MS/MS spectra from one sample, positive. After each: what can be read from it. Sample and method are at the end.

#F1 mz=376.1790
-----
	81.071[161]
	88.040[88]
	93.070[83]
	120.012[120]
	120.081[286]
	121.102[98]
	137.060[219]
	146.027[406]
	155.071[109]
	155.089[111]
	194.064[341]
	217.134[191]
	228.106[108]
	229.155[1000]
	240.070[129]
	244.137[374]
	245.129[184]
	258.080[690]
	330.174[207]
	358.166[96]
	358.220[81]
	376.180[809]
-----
Precursor loses CH2O2 to 330.174, C5H8O4 to 244.137. Low-mass fragments fit 121.102 C9H13+, 120.081 C8H10N+, 93.070 C7H9+, 88.040 C3H6NO2+, 81.071 C6H9+. tR 312 s.

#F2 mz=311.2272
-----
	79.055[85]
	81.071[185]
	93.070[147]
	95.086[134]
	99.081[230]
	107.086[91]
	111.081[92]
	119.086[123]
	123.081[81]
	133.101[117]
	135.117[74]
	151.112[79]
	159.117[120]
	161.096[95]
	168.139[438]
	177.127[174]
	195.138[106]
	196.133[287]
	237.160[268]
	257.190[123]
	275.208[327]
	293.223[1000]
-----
Precursor loses 2 H2O to 275.208. Low-mass fragments fit 111.081 C7H11O+, 107.086 C8H11+, 99.081 C6H11O+, 95.086 C7H11+, 93.070 C7H9+, 81.071 C6H9+, 79.055 C6H7+. tR 315 s.

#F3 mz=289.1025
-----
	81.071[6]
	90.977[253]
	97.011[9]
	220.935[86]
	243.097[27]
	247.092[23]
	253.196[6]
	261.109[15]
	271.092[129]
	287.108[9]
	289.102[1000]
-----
Precursor loses H2O to 271.092, CH2O2 to 243.097. tR 315 s.

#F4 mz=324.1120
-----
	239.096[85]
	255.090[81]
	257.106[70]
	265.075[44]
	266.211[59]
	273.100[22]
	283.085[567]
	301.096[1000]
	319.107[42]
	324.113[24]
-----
Likely metal adduct ion. tR 316 s.

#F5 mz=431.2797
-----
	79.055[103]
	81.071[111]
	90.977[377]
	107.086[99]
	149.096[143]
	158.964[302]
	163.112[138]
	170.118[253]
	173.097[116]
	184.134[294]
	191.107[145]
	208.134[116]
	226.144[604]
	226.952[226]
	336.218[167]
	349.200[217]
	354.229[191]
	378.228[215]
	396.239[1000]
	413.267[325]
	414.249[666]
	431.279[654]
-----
Low-mass fragments fit 107.086 C8H11+, 81.071 C6H9+, 79.055 C6H7+. tR 319 s.

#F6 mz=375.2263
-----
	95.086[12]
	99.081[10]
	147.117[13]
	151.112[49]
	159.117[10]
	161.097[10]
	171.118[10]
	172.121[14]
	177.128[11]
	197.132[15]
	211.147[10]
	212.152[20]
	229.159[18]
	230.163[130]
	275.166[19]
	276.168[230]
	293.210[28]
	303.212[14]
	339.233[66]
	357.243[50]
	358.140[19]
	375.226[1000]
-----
Low-mass fragments fit 147.117 C11H15+, 95.086 C7H11+. tR 320 s.

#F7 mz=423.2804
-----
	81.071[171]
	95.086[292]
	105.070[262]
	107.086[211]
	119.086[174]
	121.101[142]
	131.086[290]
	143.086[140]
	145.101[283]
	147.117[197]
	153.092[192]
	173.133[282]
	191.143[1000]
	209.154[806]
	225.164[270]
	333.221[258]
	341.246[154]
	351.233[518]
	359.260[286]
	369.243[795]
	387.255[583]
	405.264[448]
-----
Low-mass fragments fit 173.133 C13H17+, 147.117 C11H15+, 145.101 C11H13+, 143.086 C11H11+, 131.086 C10H11+, 121.101 C9H13+, 119.086 C9H11+, 107.086 C8H11+, 105.070 C8H9+, 95.086 C7H11+, 81.071 C6H9+. tR 322 s.

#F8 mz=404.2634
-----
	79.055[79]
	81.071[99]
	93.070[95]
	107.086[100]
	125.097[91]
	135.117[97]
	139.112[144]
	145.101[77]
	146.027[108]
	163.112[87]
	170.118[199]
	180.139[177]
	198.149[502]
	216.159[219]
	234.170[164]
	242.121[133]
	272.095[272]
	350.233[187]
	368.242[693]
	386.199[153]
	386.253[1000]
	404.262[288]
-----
Precursor loses H2O to 386.253, 2 H2O to 368.242, 3 H2O to 350.233. Low-mass fragments fit 145.101 C11H13+, 135.117 C10H15+, 125.097 C8H13O+, 107.086 C8H11+, 93.070 C7H9+, 81.071 C6H9+, 79.055 C6H7+. Tentative formulas, best first: C18H39NNaO7+ (score 0.36, explains 82%). tR 326 s.

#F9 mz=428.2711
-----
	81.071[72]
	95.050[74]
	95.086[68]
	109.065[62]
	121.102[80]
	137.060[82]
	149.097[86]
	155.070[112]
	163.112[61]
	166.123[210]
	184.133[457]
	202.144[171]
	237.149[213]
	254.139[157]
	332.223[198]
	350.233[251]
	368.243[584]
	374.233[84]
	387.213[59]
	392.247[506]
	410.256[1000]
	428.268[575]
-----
Low-mass fragments fit 121.102 C9H13+, 109.065 C7H9O+, 95.086 C7H11+, 95.050 C6H7O+, 81.071 C6H9+. tR 333 s.

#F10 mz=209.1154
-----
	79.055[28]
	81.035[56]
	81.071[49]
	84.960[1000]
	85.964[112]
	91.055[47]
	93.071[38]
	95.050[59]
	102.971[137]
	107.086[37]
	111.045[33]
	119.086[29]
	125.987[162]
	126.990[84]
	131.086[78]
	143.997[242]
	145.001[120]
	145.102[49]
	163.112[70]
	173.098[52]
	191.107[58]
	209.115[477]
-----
Ion formula probably C12H17O3+. Some main peaks are unassigned, so the spectrum may be mixed. tR 335 s.

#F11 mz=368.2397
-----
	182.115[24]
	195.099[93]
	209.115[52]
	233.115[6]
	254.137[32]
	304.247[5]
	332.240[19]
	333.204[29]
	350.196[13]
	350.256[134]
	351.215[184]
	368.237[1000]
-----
Precursor loses NH3 to 351.215, H2O + NH3 to 333.204. tR 336 s.

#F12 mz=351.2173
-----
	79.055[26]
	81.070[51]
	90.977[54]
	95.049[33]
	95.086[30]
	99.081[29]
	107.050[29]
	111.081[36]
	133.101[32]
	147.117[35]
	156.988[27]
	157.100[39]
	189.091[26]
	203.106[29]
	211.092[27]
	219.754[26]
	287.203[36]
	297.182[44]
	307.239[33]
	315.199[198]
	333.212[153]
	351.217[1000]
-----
The ion is C20H31O5+. tR 336 s.

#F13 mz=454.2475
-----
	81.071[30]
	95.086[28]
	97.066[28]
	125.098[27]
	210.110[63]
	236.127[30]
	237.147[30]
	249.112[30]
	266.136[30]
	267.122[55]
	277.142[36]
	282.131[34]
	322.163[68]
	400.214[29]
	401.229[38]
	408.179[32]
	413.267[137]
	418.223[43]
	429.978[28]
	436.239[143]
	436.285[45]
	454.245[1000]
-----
Precursor loses H2O to 436.239. Low-mass fragments fit 97.066 C6H9O+, 95.086 C7H11+, 81.071 C6H9+. tR 337 s.

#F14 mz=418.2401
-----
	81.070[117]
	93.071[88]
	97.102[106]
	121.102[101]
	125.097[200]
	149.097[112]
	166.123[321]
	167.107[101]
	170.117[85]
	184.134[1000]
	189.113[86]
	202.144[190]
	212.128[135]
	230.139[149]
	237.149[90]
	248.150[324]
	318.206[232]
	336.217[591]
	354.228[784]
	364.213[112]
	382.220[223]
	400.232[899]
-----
Precursor loses H2O to 400.232, 2 H2O to 382.220. Tentative formulas, best first: C18H37NNaO8+ (score 0.50, explains 100%); C24H36NO3S+ (score 0.16, explains 83%). Top candidate: [M+Na]+ of C18H37NO8. Under C18H37NNaO8+: main product ions: 400.232 C18H35NNaO7+, 354.228 C17H33NNaO5+, 248.150 C11H22NO5+, 230.139 C11H20NO4+, 212.128 C11H18NO3+, 202.144 C10H20NO3+, 189.113 C9H17O4+, 184.134 C10H18NO2+, 170.117 C9H16NO2+, 167.107 C10H15O2+, 166.123 C10H16NO+, 149.097 C10H13O+, 125.097 C8H13O+, 121.102 C9H13+, 97.102 C7H13+, 93.071 C7H9+, 81.070 C6H9+. tR 339 s.

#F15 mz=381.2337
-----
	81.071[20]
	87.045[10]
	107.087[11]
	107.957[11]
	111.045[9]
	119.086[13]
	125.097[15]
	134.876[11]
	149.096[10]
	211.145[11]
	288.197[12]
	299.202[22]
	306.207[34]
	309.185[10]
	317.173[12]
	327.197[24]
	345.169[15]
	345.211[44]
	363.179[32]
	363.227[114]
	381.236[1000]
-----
Low-mass fragments fit 125.097 C8H13O+, 119.086 C9H11+, 107.087 C8H11+, 87.045 C4H7O2+, 81.071 C6H9+. tR 342 s.

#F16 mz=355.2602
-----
	79.055[19] = C6H7+
	81.071[22] = C6H9+
	99.081[15] = C6H11O+
	111.045[15] = C6H7O2+
	116.071[63] = C5H10NO2+
	121.102[19] = C9H13+
	131.086[16] = C10H11+
	133.101[18] = C10H13+
	138.128[17] = C9H16N+
	211.145[36] = C11H19N2O2+
	212.148[72]
	293.211[21] = C18H29O3+
	301.190[24]
	301.226[19]
	305.222[20] = C18H29N2O2+
	308.901[16]
	319.204[19]
	319.238[89] = C19H31N2O2+
	337.165[23]
	337.216[17]
	337.250[214] = C19H33N2O3+
	355.259[1000] = C19H35N2O4+ (precursor)
-----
Ion formula probably C19H35N2O4+. tR 346 s.

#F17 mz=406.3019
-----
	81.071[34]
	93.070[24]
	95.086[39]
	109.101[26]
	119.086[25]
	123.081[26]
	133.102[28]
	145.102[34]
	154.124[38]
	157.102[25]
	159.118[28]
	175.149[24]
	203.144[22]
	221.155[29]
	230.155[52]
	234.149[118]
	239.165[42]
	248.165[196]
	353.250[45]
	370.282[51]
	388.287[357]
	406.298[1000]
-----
Precursor loses 2 H2O to 370.282. Low-mass fragments fit 159.118 C12H15+, 157.102 C12H13+, 154.124 C9H16NO+, 145.102 C11H13+, 133.102 C10H13+, 123.081 C8H11O+, 119.086 C9H11+, 109.101 C8H13+, 95.086 C7H11+, 93.070 C7H9+, 81.071 C6H9+. tR 348 s.

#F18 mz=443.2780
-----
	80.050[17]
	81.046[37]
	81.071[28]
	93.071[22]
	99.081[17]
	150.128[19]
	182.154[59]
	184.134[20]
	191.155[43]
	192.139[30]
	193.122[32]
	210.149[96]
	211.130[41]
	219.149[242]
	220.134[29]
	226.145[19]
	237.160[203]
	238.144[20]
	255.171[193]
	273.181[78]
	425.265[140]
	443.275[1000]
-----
Low-mass fragments fit 150.128 C10H16N+, 99.081 C6H11O+, 93.071 C7H9+, 81.071 C6H9+, 81.046 C4H5N2+, 80.050 C5H6N+. Tentative formulas, best first: C23H35N6O3+ (score 0.12, explains 92%). tR 349 s.

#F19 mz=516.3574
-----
	95.086[119] = C7H11+
	109.102[139] = C8H13+
	125.096[143] = C8H13O+
	137.096[171] = C9H13O+
	154.123[101] = C9H16NO+
	155.107[130] = C9H15O2+
	172.133[229] = C9H18NO2+
	196.133[156] = C11H18NO2+
	198.149[376] = C11H20NO2+
	209.118[91] = C12H17O3+
	214.144[890] = C11H20NO3+
	216.160[542] = C11H22NO3+
	267.196[91] = C16H27O3+
	291.196[93]
	296.221[91]
	314.233[567] = C17H32NO4+
	350.235[118]
	368.244[163] = C20H34NO5+
	386.254[1000] = C20H36NO6+
	480.331[93]
	498.343[777] = C27H48NO7+
	516.351[355] = C27H50NO8+ (precursor)
-----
Ion formula probably C27H50NO8+. tR 351 s.

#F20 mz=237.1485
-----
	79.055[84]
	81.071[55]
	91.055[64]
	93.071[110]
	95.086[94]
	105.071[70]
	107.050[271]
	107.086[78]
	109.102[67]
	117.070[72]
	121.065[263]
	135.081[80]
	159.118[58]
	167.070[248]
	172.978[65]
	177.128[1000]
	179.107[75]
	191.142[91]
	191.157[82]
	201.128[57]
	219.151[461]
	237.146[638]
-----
Precursor loses C2H4O2 to 177.128. Low-mass fragments fit 159.118 C12H15+, 135.081 C9H11O+, 117.070 C9H9+, 109.102 C8H13+, 107.086 C8H11+, 107.050 C7H7O+, 95.086 C7H11+, 93.071 C7H9+, 91.055 C7H7+, 81.071 C6H9+, 79.055 C6H7+. tR 356 s.

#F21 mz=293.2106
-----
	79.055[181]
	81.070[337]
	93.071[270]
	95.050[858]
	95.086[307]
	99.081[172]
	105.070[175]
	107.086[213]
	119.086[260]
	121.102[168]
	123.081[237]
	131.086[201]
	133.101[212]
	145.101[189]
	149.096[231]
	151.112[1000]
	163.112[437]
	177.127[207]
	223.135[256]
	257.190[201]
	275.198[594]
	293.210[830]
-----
Precursor loses 2 H2O to 257.190. Low-mass fragments fit 145.101 C11H13+, 133.101 C10H13+, 131.086 C10H11+, 121.102 C9H13+, 119.086 C9H11+, 107.086 C8H11+, 105.070 C8H9+, 99.081 C6H11O+, 95.086 C7H11+, 95.050 C6H7O+, 93.071 C7H9+, 81.070 C6H9+, 79.055 C6H7+. tR 358 s.

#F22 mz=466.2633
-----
	95.086[154] = C7H11+
	107.086[173] = C8H11+
	109.102[536] = C8H13+
	121.102[550] = C9H13+
	131.086[259] = C10H11+
	135.081[159] = C9H11O+
	149.096[572] = C10H13O+
	155.107[563] = C9H15O2+
	167.107[1000] = C10H15O2+
	173.118[986] = C9H17O3+
	177.091[304] = C11H13O2+
	183.102[224] = C10H15O3+
	185.117[612] = C10H17O3+
	189.113[154] = C9H17O4+
	195.101[522] = C11H15O3+
	213.112[649] = C11H17O4+
	231.122[325] = C11H19O5+
	367.213[367] = C20H31O6+
	395.207[629] = C21H31O7+
	413.216[381]
	431.228[752] = C21H35O9+
	448.228[235]
-----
Ion C21H40NO10+, likely [M+NH4]+ of C21H36O10; structure open. tR 358 s.

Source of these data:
Source: Mus musculus
Mass spectrometer: Q Exactive
Sample metadata: material: feces; health: healthy; extract: methanol-water (4:1); method: C18 reverse phase, positive ESI, Q Exactive
Title: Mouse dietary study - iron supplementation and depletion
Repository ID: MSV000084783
